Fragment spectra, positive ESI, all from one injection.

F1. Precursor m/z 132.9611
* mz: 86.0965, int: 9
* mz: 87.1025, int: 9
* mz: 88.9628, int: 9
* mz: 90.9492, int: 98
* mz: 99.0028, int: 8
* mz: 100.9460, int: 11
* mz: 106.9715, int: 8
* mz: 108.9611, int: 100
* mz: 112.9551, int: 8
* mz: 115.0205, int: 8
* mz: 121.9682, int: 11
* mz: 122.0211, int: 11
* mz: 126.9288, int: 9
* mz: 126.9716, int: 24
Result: Reads as inorganic or metal-containing ion. (p = 0.80). RT 582 s.

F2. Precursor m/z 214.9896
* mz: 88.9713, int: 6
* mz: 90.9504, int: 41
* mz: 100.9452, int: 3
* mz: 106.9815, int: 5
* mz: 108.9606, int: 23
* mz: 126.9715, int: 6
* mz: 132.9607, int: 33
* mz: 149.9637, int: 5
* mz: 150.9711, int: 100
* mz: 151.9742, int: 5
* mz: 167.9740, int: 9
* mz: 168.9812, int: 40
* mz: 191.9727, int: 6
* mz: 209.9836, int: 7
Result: Reads as inorganic or metal-containing ion. (p = 0.80). RT 586 s.

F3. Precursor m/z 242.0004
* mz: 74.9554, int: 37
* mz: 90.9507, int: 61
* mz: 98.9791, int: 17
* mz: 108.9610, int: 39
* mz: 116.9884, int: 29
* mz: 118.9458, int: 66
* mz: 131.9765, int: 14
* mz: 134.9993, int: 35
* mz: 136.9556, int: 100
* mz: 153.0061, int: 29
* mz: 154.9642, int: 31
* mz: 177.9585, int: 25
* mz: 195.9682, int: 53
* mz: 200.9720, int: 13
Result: Reads as inorganic or metal-containing ion. (p = 0.80). RT 585 s.

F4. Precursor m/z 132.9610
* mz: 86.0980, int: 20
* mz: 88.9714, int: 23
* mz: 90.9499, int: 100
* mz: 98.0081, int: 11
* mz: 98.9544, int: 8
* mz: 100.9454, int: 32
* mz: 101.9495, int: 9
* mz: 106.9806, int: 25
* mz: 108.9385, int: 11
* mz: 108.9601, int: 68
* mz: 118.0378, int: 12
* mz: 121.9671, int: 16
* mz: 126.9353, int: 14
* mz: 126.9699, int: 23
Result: Reads as inorganic or metal-containing ion. (p = 0.80). RT 581 s.

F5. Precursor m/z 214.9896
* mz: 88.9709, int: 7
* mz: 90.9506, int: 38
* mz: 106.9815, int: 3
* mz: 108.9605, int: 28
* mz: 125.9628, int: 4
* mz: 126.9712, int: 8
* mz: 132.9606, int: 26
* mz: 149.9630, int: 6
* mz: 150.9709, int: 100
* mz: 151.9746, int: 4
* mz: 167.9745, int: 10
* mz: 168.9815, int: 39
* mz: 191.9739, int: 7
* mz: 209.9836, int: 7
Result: Reads as inorganic or metal-containing ion. (p = 0.80). RT 585 s.

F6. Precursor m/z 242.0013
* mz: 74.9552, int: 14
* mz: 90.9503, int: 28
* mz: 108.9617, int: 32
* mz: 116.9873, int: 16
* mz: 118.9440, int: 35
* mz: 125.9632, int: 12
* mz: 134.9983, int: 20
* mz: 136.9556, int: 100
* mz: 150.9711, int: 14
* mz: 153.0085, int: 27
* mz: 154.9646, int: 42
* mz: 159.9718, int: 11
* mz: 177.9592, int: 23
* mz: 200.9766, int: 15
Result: Reads as inorganic or metal-containing ion. (p = 0.80). RT 589 s.

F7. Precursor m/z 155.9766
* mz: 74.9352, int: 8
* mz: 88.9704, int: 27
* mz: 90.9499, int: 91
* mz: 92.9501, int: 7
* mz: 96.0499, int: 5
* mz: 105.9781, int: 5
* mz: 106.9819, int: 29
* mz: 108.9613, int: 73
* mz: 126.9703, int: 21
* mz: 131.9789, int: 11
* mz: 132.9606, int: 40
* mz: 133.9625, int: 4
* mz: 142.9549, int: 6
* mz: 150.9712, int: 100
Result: Reads as inorganic or metal-containing ion. (p = 0.80). RT 583 s.

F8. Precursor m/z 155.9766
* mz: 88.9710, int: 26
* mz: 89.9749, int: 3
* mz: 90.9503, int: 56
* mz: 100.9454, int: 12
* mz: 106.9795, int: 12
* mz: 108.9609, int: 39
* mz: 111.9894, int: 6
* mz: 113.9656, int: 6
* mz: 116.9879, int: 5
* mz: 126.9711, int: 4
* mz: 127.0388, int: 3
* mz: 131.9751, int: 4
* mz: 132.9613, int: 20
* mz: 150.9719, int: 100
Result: Reads as inorganic or metal-containing ion. (p = 0.80). RT 581 s.

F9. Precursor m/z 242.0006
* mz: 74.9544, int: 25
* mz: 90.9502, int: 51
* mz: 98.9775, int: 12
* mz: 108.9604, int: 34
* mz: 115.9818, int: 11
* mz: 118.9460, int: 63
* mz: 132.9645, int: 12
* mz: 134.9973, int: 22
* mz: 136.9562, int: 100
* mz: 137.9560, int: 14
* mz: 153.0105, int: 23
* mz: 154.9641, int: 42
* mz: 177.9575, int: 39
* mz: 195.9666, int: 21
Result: Reads as inorganic or metal-containing ion. (p = 0.80). RT 587 s.

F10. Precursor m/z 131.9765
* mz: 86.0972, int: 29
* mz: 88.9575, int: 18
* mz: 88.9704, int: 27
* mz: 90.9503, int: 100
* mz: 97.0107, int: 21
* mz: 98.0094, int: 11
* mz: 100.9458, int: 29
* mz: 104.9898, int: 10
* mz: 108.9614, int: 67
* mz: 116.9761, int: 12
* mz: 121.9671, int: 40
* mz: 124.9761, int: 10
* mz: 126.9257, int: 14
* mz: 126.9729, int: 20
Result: Reads as inorganic or metal-containing ion. (p = 0.80). RT 588 s.

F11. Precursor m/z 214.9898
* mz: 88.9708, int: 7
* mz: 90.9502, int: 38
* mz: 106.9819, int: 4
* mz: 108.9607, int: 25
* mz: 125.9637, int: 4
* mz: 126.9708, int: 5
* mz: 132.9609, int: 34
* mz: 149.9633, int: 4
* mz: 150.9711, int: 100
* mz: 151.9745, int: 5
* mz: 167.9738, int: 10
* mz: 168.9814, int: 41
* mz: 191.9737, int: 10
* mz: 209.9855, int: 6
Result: Reads as inorganic or metal-containing ion. (p = 0.80). RT 584 s.

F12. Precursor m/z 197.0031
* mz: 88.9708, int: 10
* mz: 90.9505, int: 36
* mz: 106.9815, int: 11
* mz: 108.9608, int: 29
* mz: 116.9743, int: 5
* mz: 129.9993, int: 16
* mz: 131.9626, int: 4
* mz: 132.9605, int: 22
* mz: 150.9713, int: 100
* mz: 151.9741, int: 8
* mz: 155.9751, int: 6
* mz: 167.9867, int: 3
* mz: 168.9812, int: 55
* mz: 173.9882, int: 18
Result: Reads as inorganic or metal-containing ion. A better scan would help confirm this. (p = 0.78). RT 582 s.

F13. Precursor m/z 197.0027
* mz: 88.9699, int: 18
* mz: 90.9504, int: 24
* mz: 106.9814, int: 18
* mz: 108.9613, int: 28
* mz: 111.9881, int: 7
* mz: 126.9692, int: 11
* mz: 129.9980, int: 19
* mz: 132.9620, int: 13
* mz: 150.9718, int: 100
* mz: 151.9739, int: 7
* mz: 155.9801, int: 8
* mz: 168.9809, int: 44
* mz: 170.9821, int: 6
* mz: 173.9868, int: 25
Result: Reads as inorganic or metal-containing ion. (p = 0.80). RT 584 s.

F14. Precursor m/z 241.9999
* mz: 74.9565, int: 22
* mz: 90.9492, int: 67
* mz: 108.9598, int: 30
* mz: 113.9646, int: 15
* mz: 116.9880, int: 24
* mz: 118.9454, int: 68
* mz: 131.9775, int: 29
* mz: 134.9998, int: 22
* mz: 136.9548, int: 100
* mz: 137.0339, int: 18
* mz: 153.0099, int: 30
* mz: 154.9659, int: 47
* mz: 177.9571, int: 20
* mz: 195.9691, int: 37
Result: Reads as inorganic or metal-containing ion. (p = 0.80). RT 583 s.

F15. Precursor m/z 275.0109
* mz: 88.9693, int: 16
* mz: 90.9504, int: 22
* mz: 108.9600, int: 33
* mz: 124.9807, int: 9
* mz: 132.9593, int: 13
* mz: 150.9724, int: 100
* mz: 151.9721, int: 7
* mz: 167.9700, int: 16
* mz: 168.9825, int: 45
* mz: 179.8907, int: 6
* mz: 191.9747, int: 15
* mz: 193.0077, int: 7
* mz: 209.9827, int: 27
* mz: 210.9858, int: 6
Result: Reads as inorganic or metal-containing ion. A better scan would help confirm this. (p = 0.78). RT 584 s.

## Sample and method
Organisms in the study include: Mus musculus, Leishmania major
Mass spectrometer: maXis
Title: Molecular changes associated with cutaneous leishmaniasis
